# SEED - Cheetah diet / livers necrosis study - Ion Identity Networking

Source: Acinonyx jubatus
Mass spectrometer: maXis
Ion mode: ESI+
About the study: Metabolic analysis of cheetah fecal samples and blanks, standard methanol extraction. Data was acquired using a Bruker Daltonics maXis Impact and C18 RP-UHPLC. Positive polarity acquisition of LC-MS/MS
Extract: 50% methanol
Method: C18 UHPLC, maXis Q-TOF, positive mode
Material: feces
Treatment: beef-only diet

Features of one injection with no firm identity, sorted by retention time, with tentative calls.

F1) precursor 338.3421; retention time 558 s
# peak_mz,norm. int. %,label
69.0706,52.3,C5H9+
83.0864,81.0,C6H11+
95.0858,86.3,C7H11+
97.1023,98.6,C7H13+
100.0762,58.7,C5H10NO+
107.0855,58.9,C8H11+
109.1014,66.1,C8H13+
111.0808,69.3,C7H11O+
114.0914,66.9,C6H12NO+
121.1019,62.5,C9H13+
135.1170,100.0,C10H15+
149.1333,74.8,C11H17+ (C11H27NO lost)
163.1486,55.0,C12H19+ (C10H25NO lost)
338.3413,75.0,precursor
Interpretation: Ion C22H44NO+, likely [M+H]+ of C22H43NO; structure open. Class: Fatty Acyls. Estimated probability 0.96.

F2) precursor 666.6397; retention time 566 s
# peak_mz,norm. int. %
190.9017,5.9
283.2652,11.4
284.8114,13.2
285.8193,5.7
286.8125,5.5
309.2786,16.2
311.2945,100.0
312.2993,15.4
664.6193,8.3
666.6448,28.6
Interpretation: Likely siloxane background ion. A better scan would help confirm this. Estimated probability 0.91.

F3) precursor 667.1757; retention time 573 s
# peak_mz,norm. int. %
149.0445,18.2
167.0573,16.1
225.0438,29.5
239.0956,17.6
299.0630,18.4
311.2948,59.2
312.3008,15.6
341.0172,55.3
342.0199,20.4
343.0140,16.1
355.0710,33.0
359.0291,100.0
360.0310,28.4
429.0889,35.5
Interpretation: Likely siloxane background ion. Estimated probability 0.95.

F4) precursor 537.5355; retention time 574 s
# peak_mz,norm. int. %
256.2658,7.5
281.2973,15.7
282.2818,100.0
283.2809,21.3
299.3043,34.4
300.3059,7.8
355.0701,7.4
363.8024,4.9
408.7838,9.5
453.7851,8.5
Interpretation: Composition C34H69N2O2+; not identified further. A better scan would help confirm this.

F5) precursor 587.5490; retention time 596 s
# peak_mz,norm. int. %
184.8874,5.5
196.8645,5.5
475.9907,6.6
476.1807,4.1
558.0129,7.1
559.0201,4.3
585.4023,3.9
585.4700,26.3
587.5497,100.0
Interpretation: Composition C36H72N2NaO2+; not identified further. Another ion of the same compound would help confirm this.

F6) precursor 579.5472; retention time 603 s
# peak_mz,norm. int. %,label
280.2646,30.8,C18H34NO+
281.2950,23.2,C18H37N2+
282.2790,100.0,C18H36NO+
283.2831,16.2,
296.2606,23.0,C18H34NO2+
299.3036,19.7,
310.3075,43.1,
323.3055,16.3,C20H39N2O+
324.2906,53.5,C20H38NO2+
325.2943,13.5,
327.3376,14.4,C20H43N2O+
341.3150,29.9,
563.5545,12.4,
579.5506,11.3,precursor
Interpretation: Ion C36H71N2O3+, likely [M+H]+ of C36H70N2O3; structure open. Estimated probability 0.82.
Candidates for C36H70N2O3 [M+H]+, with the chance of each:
CCCCCCCCCCCCCCCC(=O)NCCN(C(C)=O)C(=O)CCCCCCCCCCCCCCC (in silico) (13%)
CCCCCCCCCCCCCCCC(=O)N(CCNC(C)=O)C(=O)CCCCCCCCCCCCCCC (in silico) (3%)
none of these (84%)

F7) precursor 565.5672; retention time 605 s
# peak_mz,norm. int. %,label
281.2954,18.5,C18H37N2+
282.2798,100.0,C18H36NO+
283.2835,19.7,
299.3058,21.4,C18H39N2O+
300.3093,4.7,
309.3271,17.2,C20H41N2+
310.3110,97.1,C20H40NO+
311.3148,20.8,
327.3374,21.5,C20H43N2O+
328.3412,4.4,
565.5663,7.6,precursor
Interpretation: Likely N-[2-(hexadecanoylamino)ethyl]octadecanamide, CCCCCCCCCCCCCCCCCC(=O)NCCNC(=O)CCCCCCCCCCCCCCC or a close isomer (C36H72N2O2, [M+H]+). Class: Fatty Acyls. Estimated probability 0.73.
Candidates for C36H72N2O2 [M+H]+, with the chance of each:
N-[2-(hexadecanoylamino)ethyl]octadecanamide, CCCCCCCCCCCCCCCCCC(=O)NCCNC(=O)CCCCCCCCCCCCCCC (73%)
none of these (27%)

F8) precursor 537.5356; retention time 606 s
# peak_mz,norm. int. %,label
281.2970,10.0,C18H37N2+
282.2804,100.0,C18H36NO+
283.2807,15.3,
299.3054,26.1,C18H39N2O+
300.3113,4.5,
318.7948,9.2,
319.8032,4.5,
336.8048,8.1,
355.0719,6.8,
363.7840,10.3,
371.1662,5.2,
381.7977,6.4,
408.7912,10.9,
426.8047,9.2,
Interpretation: [M+H]+ of C34H68N2O2; a weak lead is N-[2-(hexadecanoylamino)ethyl]hexadecanamide, CCCCCCCCCCCCCCCC(=O)NCCNC(=O)CCCCCCCCCCCCCCC or something close to it. Class: Fatty Acyls. Estimated probability 0.65.
Candidates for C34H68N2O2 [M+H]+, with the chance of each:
N-[2-(hexadecanoylamino)ethyl]hexadecanamide, CCCCCCCCCCCCCCCC(=O)NCCNC(=O)CCCCCCCCCCCCCCC (65%)
none of these (35%)

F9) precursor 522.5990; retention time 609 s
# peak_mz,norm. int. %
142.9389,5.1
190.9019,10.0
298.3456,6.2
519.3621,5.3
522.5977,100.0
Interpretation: Best ion formula, uncertain: C36H76N+.

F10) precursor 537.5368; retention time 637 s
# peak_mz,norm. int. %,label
253.0437,5.0,
281.2932,15.5,
282.2802,100.0,C18H36NO+
283.2834,19.1,
284.2876,4.5,
299.3051,15.8,C18H39N2O+
300.3053,4.5,
318.7918,14.6,
336.8098,5.4,
363.7917,9.9,
381.7970,9.0,
408.7903,14.3,
426.7987,9.0,
453.7831,13.1,
Interpretation: [M+H]+ of C34H68N2O2; a weak lead is N-[2-(hexadecanoylamino)ethyl]hexadecanamide, CCCCCCCCCCCCCCCC(=O)NCCNC(=O)CCCCCCCCCCCCCCC or something close to it. Estimated probability 0.63.
Candidates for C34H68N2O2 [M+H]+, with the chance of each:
N-[2-(hexadecanoylamino)ethyl]hexadecanamide, CCCCCCCCCCCCCCCC(=O)NCCNC(=O)CCCCCCCCCCCCCCC (63%)
none of these (37%)

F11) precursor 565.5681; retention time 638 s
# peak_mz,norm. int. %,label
281.2944,15.9,
282.2788,100.0,C18H36NO+
283.2827,15.1,
299.3055,24.9,C18H39N2O+
300.3146,3.2,
309.3250,8.7,
310.3111,95.2,C20H40NO+
311.3150,25.8,
327.3354,24.0,
562.4061,7.3,
563.3720,5.9,
563.4091,3.8,
565.5635,9.8,precursor
Interpretation: Best ion formula, uncertain: C36H73N2O2+. The call may need more than this one scan. Estimated probability 0.83.
Candidates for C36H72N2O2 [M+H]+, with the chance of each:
N-[2-(hexadecanoylamino)ethyl]octadecanamide, CCCCCCCCCCCCCCCCCC(=O)NCCNC(=O)CCCCCCCCCCCCCCC (11%)
CCCCCCCCCCCCCCCC(=O)NCCN(CC)C(=O)CCCCCCCCCCCCCCC (in silico) (5%)
none of these (84%)

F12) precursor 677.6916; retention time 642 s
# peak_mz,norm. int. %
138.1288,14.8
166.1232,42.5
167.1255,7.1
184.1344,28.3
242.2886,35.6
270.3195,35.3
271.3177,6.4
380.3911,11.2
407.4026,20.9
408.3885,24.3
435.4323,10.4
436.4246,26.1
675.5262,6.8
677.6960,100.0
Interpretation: Fragments with one fitting formula: 166.1232 C10H16NO+, 138.1288 C9H16N+. No confident formula. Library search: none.

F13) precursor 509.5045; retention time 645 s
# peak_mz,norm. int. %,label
226.2173,22.2,C14H28NO+
227.2190,4.8,
243.2466,4.6,
253.2620,10.7,
254.2488,97.5,C16H32NO+
255.2522,16.4,
271.2728,13.7,
281.2964,11.6,C18H37N2+
282.2797,100.0,C18H36NO+
283.2861,19.9,
299.3049,17.7,
310.3116,19.8,C20H40NO+ (C12H25NO lost)
311.3176,4.2,
509.5018,5.6,precursor
Interpretation: Likely N-[2-(tetradecanoylamino)ethyl]hexadecanamide, CCCCCCCCCCCCCCCC(=O)NCCNC(=O)CCCCCCCCCCCCC or a close isomer (C32H64N2O2, [M+H]+). A better scan would help confirm this. Estimated probability 0.72.
Candidates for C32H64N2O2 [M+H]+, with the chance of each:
N-[2-(tetradecanoylamino)ethyl]hexadecanamide, CCCCCCCCCCCCCCCC(=O)NCCNC(=O)CCCCCCCCCCCCC (72%)
none of these (28%)

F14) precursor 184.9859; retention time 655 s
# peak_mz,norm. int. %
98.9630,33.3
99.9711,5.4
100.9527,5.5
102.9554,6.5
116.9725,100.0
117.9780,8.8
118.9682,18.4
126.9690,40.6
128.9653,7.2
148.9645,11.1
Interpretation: Likely inorganic or metal-containing ion. Estimated probability 0.80.

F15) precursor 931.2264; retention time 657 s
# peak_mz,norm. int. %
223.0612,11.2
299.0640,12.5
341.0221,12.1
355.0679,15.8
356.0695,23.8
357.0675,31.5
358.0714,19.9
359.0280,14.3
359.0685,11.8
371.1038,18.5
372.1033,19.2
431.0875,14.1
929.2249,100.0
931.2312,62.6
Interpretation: No confident formula. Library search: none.

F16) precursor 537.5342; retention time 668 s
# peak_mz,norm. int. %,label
281.2955,13.0,C18H37N2+
282.2798,100.0,C18H36NO+
283.2805,10.6,
299.3042,17.0,
311.2973,5.2,
318.7954,21.6,
319.7968,5.1,
363.7955,7.6,
371.1635,8.8,
381.7986,12.6,
408.7916,14.9,
426.7973,6.8,
453.7929,8.2,
471.8000,5.5,
Interpretation: [M+H]+ of C34H68N2O2; a weak lead is N-[2-(hexadecanoylamino)ethyl]hexadecanamide, CCCCCCCCCCCCCCCC(=O)NCCNC(=O)CCCCCCCCCCCCCCC or something close to it. Class: Fatty Acyls. Estimated probability 0.64.
Candidates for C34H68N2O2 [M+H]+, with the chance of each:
N-[2-(hexadecanoylamino)ethyl]hexadecanamide, CCCCCCCCCCCCCCCC(=O)NCCNC(=O)CCCCCCCCCCCCCCC (64%)
none of these (36%)

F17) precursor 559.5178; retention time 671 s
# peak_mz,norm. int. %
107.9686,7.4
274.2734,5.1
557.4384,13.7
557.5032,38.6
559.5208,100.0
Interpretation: Composition C34H68N2NaO2+; not identified further. Another ion of the same compound would help confirm this.

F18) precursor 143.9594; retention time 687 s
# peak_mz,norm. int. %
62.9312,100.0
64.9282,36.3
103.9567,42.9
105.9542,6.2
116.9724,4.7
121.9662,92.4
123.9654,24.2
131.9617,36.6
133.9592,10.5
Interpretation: Likely inorganic or metal-containing ion. Estimated probability 0.80.

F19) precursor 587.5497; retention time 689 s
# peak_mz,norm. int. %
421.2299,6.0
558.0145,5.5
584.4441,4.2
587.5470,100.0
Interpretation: Likely inorganic or metal-containing ion. A better scan would help confirm this. Estimated probability 0.78.

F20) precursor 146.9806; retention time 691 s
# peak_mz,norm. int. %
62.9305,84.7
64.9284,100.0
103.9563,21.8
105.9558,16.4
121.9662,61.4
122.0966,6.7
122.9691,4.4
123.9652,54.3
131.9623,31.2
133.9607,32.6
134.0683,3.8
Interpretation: Likely inorganic or metal-containing ion. Estimated probability 0.80.

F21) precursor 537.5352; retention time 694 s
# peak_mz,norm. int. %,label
281.2952,15.5,C18H37N2+
282.2798,100.0,C18H36NO+
283.2829,22.0,
299.3058,21.7,C18H39N2O+
300.3093,4.3,
Interpretation: [M+H]+ of C34H68N2O2; a weak lead is N-[2-(hexadecanoylamino)ethyl]hexadecanamide, CCCCCCCCCCCCCCCC(=O)NCCNC(=O)CCCCCCCCCCCCCCC or something close to it. Class: Fatty Acyls. Estimated probability 0.68.
Candidates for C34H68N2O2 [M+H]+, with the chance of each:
N-[2-(hexadecanoylamino)ethyl]hexadecanamide, CCCCCCCCCCCCCCCC(=O)NCCNC(=O)CCCCCCCCCCCCCCC (68%)
none of these (32%)

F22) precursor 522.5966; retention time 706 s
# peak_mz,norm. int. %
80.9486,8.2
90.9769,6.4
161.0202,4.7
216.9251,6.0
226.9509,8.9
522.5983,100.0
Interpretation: Best ion formula, uncertain: C36H76N+.

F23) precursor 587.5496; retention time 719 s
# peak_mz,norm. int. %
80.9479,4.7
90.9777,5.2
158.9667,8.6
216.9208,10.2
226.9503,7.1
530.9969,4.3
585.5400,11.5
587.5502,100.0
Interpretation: Likely inorganic or metal-containing ion. Estimated probability 0.80.

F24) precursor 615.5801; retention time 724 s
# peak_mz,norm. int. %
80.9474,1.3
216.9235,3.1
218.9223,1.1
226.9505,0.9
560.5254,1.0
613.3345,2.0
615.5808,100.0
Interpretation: Composition C38H76N2NaO2+; not identified further. Another ion of the same compound would help confirm this.

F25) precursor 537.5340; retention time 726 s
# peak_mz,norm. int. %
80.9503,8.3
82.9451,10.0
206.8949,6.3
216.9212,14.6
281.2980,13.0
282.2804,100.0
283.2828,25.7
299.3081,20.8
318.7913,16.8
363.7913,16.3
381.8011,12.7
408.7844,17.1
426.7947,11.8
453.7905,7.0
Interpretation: [M+H]+ of C34H68N2O2; a weak lead is N-[2-(hexadecanoylamino)ethyl]hexadecanamide, CCCCCCCCCCCCCCCC(=O)NCCNC(=O)CCCCCCCCCCCCCCC or something close to it.

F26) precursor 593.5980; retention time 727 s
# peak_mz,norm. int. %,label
216.9240,3.2,
309.3276,22.3,C20H41N2+
310.3115,100.0,C20H40NO+
311.3120,27.8,
312.3139,3.0,
327.3369,34.5,C20H43N2O+
328.3398,7.4,
593.5946,6.4,precursor
Interpretation: Best ion formula, uncertain: C38H77N2O2+. The call may need more than this one scan. Estimated probability 0.81.
Candidates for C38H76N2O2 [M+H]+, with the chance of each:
CCCCCCCCCCCCCCCCCC(=O)NCCNC(=O)CCCCCCCCCCCCCCCCC (52%)
N-(2-aminoethyl)-N-octadecanoyloctadecanamide, CCCCCCCCCCCCCCCCCC(=O)N(CCN)C(=O)CCCCCCCCCCCCCCCCC (3%)
none of these (45%)

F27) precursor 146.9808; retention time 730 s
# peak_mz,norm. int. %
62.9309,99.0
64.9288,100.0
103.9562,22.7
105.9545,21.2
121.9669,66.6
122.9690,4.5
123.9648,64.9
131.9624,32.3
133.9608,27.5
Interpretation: Likely inorganic or metal-containing ion. Estimated probability 0.80.

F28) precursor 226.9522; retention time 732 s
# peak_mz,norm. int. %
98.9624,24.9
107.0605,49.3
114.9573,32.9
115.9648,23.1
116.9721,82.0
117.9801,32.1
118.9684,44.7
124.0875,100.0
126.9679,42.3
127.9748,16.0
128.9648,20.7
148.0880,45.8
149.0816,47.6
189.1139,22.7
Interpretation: Likely inorganic or metal-containing ion. A better scan would help confirm this. Estimated probability 0.64.

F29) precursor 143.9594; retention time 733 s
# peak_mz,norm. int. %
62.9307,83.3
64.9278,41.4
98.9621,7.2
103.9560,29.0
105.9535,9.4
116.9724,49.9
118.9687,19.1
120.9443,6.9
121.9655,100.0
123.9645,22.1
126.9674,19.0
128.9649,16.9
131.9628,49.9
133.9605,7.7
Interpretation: Likely inorganic or metal-containing ion. Estimated probability 0.80.
